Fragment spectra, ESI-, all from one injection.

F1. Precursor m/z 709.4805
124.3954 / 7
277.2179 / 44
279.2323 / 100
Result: [M-H]- of C40H71O8P; a weak lead is CCC=CCC=CCC=CCCCCCCCC(=O)OC(COC(=O)CCCCCCCC=CCCCCCCCC)COP(=O)(O)OC or something close to it. Likely class: Glycerophospholipids. A better scan would help confirm this. It comes off at 9.4 min. Collision energy 30.
Peak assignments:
- 279.2323 C18H31O2-
- 277.2179 C18H29O2-
Ranked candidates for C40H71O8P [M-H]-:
- 20% CCCCCC=CCC=CCCCCCCCC(=O)OCC(COP(=O)(O)OC)OC(=O)CCCCCCCC=CCC=CCCCCC
- 8% CCCCC=CCC=CCCCCCCCC(=O)OCC(COP(=O)(O)OCC)OC(=O)CCCCCCCC=CCC=CCCCCC
- 3% CCC=CCC=CCC=CCCCCCCCC(=O)OC(COC(=O)CCCCCCCC=CCCCCCCCC)COP(=O)(O)OC
- 69% other

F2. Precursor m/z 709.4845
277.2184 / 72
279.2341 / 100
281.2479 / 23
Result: Ion formula C40H70O8P-; adduct and structure open. It comes off at 9.4 min. Collision energy 30.

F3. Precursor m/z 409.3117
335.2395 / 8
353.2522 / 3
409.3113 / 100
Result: Ion C28H41O2-, likely [M-H]- of C28H42O2; structure open. It comes off at 9.4 min. Collision energy 30.

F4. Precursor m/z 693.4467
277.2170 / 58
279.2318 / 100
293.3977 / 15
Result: Ion C39H66O8P-, likely [M-H]- of C39H67O8P; structure open. Likely class: Glycerophospholipids. It comes off at 9.3 min. Collision energy 30.
Peak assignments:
- 279.2318 C18H31O2-
- 277.2170 C18H29O2-

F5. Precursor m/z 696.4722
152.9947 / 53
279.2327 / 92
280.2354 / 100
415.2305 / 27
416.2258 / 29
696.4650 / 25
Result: Ion formula C39H68O8P-; adduct and structure open. The selected precursor is its M+1 isotope peak. It comes off at 9.5 min. Collision energy 30.

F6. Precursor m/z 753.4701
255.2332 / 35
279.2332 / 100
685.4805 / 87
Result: Tentative composition C39H71NaO10P-. This ion alone may not settle the call. It comes off at 9.3 min. Collision energy 30.
Peak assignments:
- 279.2332 C18H31O2-
- 255.2332 C16H31O2-

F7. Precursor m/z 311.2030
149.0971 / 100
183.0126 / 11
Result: Ion C21H27O2-, likely [M-H]- of C21H28O2; structure open. Likely class: Benzene and substituted derivatives. It comes off at 9.4 min. Collision energy 30.
Peak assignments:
- 149.0971 C10H13O- (C11H14O lost)
Ranked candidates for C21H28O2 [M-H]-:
- 10% 2-[(3,5-diethyl-2-hydroxyphenyl)methyl]-4,6-diethylphenol, CCc1cc(CC)c(O)c(Cc2cc(CC)cc(CC)c2O)c1
- 7% Cc1cc(Cc2cc(C)c(C(C)C)cc2O)c(O)cc1C(C)C
- 6% 2-tert-butyl-6-[(3-tert-butyl-2-hydroxyphenyl)methyl]phenol, CC(C)(C)c1cccc(Cc2cccc(C(C)(C)C)c2O)c1O
- 6% 4-tert-butyl-2-[(5-tert-butyl-2-hydroxyphenyl)methyl]phenol, CC(C)(C)c1ccc(O)c(Cc2cc(C(C)(C)C)ccc2O)c1
- 71% other

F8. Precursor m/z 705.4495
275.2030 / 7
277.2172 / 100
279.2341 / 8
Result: Tentative composition C40H66O8P-. It comes off at 9.3 min. Collision energy 30.
Peak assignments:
- 277.2172 C18H29O2-
Ranked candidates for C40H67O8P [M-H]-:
- 8% CCCCCC=CCC=CCC=CCCCCC(=O)OCC(COP(=O)(O)OC)OC(=O)CCCCC=CCC=CCC=CCCCCC (in silico)
- 92% other

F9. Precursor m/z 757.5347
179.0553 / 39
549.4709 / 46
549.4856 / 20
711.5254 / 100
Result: Tentative composition C41H74NO11-. The selected precursor is its M+1 isotope peak. It comes off at 9.5 min. Collision energy 30.

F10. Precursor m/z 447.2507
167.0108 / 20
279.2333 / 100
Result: [M-H]- of C22H41O7P; a weak lead is CCCCCC=CCC=CCCCCCCCC(=O)OCC(O)COP(=O)(O)OC or something close to it. It comes off at 9.4 min. Collision energy 30.
Peak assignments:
- 279.2333 C18H31O2- (C4H9O5P lost)
- 167.0108 C4H8O5P-
Ranked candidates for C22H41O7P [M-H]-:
- 56% CCCCCC=CCC=CCCCCCCCC(=O)OCC(O)COP(=O)(O)OC
- 6% CCCCCC=CCC=CCCCCCCCC(=O)OC(CO)COP(=O)(O)OC (in silico)
- 38% other

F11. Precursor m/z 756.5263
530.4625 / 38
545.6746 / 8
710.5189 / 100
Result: Tentative composition C41H74NO11-. It comes off at 9.5 min. Collision energy 30.
Peak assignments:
- 710.5189 C40H72NO9- (CH2O2 lost)

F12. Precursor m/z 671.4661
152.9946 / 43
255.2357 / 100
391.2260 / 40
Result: Ion formula C37H68O8P-; adduct and structure open. A better scan would help confirm this. Much of the strong signal is not assigned to this ion. It comes off at 9.3 min. Collision energy 30.

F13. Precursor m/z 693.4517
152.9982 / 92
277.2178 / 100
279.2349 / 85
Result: Ion formula C39H66O8P-; adduct and structure open. A better scan would help confirm this. It comes off at 9.3 min. Collision energy 30.

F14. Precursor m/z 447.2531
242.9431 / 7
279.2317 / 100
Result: [M-H]- of C22H41O7P; a weak lead is CCCCCC=CCC=CCCCCCCCC(=O)OCC(O)COP(=O)(O)OC or something close to it. Likely class: Glycerophospholipids. A better scan would help confirm this. It comes off at 9.3 min. Collision energy 30.
Peak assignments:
- 279.2317 C18H31O2- (C4H9O5P lost)
Ranked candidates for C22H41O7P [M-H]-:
- 51% CCCCCC=CCC=CCCCCCCCC(=O)OCC(O)COP(=O)(O)OC
- 5% CCCCCC=CCC=CCCCCCCCC(=O)OC(CO)COP(=O)(O)OC (in silico)
- 44% other

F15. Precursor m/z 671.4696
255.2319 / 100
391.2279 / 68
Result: Ion C37H68O8P-, likely [M-H]- of C37H69O8P; structure open. Likely class: Glycerophospholipids. A better scan would help confirm this. It comes off at 9.3 min. Collision energy 30.
Peak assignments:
- 255.2319 C16H31O2-

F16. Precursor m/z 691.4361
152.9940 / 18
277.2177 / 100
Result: Likely the lipid PA 36:6 (C39H65O8P, [M-H]-). A better scan would help confirm this. It comes off at 9.3 min. Collision energy 30.
Peak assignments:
- 277.2177 C18H29O2-

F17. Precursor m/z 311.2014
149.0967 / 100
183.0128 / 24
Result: Ion C21H27O2-, likely [M-H]- of C21H28O2; structure open. It comes off at 9.4 min. Collision energy 30.
Peak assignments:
- 149.0967 C10H13O- (C11H14O lost)
Ranked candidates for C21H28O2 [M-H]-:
- 10% 2-[(3,5-diethyl-2-hydroxyphenyl)methyl]-4,6-diethylphenol, CCc1cc(CC)c(O)c(Cc2cc(CC)cc(CC)c2O)c1
- 7% Cc1cc(Cc2cc(C)c(C(C)C)cc2O)c(O)cc1C(C)C
- 6% 2-tert-butyl-6-[(3-tert-butyl-2-hydroxyphenyl)methyl]phenol, CC(C)(C)c1cccc(Cc2cccc(C(C)(C)C)c2O)c1O
- 6% 4-tert-butyl-2-[(5-tert-butyl-2-hydroxyphenyl)methyl]phenol, CC(C)(C)c1ccc(O)c(Cc2cc(C(C)(C)C)ccc2O)c1
- 71% other

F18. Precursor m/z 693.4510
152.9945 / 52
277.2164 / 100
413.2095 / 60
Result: Likely the lipid PA 34:2 (C37H69O8P, [M+Na-2H]-). This ion alone may not settle the call. It comes off at 9.5 min. Collision energy 30.
Peak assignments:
- 413.2095 C21H34O6P-
- 277.2164 C18H29O2-

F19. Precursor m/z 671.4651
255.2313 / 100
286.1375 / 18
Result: Ion formula C37H68O8P-; adduct and structure open. A better scan would help confirm this. It comes off at 9.5 min. Collision energy 30.

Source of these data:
Sample origin: Ipomoea batatas
MS platform: Shimadzu LCMS-9030
Study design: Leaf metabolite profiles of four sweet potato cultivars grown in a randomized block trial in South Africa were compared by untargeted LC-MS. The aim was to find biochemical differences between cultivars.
Material: leaves
Strain: Atacama
Method: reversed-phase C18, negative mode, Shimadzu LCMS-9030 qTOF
Extract: 80% methanol
Sample metadata: number: 3
Study: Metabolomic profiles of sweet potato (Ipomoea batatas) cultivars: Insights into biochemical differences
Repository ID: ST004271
